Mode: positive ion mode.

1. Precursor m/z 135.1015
73.0646 100 C4H9O+ (C2H6O2 lost)
59.0493 78 C3H7O+ (C3H8O2 lost)
107.0852 26
89.0601 21 C4H9O2+ (C2H6O lost)
95.0491 18
Annotation: [M+H]+ of C6H14O3; best candidate, uncertain: Diglyme, COCCOCCOC. Likely class: Organooxygen compounds. tR 21.0 min. Energy setting: 40.
Candidates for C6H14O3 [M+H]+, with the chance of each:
- Diglyme, COCCOCCOC 54%
- 1,2,6-Hexanetriol, OCCCCC(O)CO 5%
- 2-(2-Ethoxyethoxy)ethanol, CCOCCOCCO 5%
- not listed 36%

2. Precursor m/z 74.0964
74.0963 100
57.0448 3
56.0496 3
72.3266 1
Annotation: Best ion formula, uncertain: C4H12N+. tR 21.0 min. Energy setting: 40.

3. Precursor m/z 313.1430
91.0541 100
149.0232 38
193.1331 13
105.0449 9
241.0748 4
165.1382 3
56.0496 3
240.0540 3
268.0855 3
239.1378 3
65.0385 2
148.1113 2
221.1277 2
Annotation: Fragments with one fitting formula: 105.0449 C6H5N2+, 91.0541 C7H7+. Possible markers: 91.0541 (benzyl or tropylium). No formula scored well. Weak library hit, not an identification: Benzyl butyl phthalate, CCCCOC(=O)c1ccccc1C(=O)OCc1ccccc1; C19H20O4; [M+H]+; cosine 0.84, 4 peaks. tR 21.0 min. Energy setting: 40.

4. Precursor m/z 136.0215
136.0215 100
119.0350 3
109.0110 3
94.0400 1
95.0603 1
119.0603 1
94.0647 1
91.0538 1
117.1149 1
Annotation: Best ion formula, uncertain: C7H6NS+. The spectrum may be mixed. tR 21.0 min. Energy setting: 40.

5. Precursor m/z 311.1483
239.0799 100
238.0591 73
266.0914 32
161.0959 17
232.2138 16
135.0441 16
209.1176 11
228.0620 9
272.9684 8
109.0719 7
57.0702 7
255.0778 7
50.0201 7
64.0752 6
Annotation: Losses from the precursor: C2H7N to 266.0914. Fragments with one fitting formula: 57.0702 C4H9+. No formula scored well. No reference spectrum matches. tR 21.0 min. Energy setting: 40.

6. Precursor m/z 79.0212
79.0211 100 precursor
63.9978 56
61.0107 16 C2H5S+ (H2O lost)
62.0186 4
62.9899 3 CH3OS+ (CH4 lost)
69.6253 2
Annotation: [M+H]+ of C2H6OS; best candidate, uncertain: Dimethyl sulfoxide, C[S+](C)[O-]. tR 21.0 min. Energy setting: 40.
Candidates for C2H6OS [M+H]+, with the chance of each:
- Dimethyl sulfoxide, C[S+](C)[O-] 65%
- not listed 35%

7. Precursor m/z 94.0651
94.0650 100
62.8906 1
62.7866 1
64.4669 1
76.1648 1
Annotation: Best ion formula, uncertain: C6H8N+. Another ion of the same compound would help confirm this. tR 21.1 min. Energy setting: 40.

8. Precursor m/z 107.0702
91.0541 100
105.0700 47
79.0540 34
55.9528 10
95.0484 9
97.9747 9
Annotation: Ion formula C4H11O3+; adduct and structure open. This scan alone may not settle the call. Some main peaks are unassigned, so the spectrum may be mixed. tR 21.0 min. Energy setting: 40.

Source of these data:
MS platform: Thermo Q Exactive HF-X Orbitrap
Sample: method: data-dependent MS/MS, positive mode; run type: pooled QC; chromatography: HILIC; SeQuant ZIC- pHILIC (150 x 2.1mm,5um); material: Brain
Dataset: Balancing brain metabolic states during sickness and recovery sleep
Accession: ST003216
